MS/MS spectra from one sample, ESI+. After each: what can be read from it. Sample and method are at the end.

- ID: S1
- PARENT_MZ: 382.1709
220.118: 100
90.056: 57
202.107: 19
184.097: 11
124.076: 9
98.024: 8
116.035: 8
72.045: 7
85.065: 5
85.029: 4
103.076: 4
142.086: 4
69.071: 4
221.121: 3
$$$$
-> [M+H]+ of C15H27NO10; a weak lead is CC(C)(COC1OC(CO)C(O)C(O)C1O)C(O)C(=O)NCCC(=O)O or something close to it. Class: Fatty Acyls. Energy setting: 27.5.
Assigned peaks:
  72.045 = C3H6NO+
  85.029 = C4H5O2+
  85.065 = C5H9O+
  90.056 = C3H8NO2+
  98.024 = C4H4NO2+
  116.035 = C4H6NO3+
  124.076 = C7H10NO+
  184.097 = C9H14NO3+ loss of C6H14O7
  202.107 = C9H16NO4+ loss of C6H12O6
  220.118 = C9H18NO5+ loss of C6H10O5
Possible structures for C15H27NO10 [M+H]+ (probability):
  0.23 CC(C)(COC1OC(CO)C(O)C(O)C1O)C(O)C(=O)NCCC(=O)O
  0.77 none of these

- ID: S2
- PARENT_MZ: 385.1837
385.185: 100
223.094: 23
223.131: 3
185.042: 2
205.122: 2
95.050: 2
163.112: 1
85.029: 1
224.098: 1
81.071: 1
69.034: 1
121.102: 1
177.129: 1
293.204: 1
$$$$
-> Formula candidates: C17H30NaO8+, score 0.46. Precursor loses C6H10O5 to 223.131. By mass alone: 163.112 C11H15O+, 95.050 C6H7O+. Energy setting: 27.5.

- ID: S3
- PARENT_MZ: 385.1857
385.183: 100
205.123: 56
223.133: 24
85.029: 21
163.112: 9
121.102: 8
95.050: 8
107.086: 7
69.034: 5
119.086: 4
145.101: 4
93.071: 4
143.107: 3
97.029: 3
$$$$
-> Precursor loses C6H10O5 to 223.133, C6H12O6 to 205.123. By mass alone: 163.112 C11H15O+, 145.101 C11H13+, 143.107 C8H15O2+, 121.102 C9H13+, 119.086 C9H11+, 107.086 C8H11+, 97.029 C5H5O2+, 95.050 C6H7O+. Energy setting: 27.5.

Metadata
Study organism: Bergenia purpurascens
Mass spectrometer: Q Exactive
Study: Reference metabolome of Bergenia purpurascens, several tissues, redundant spectra removed
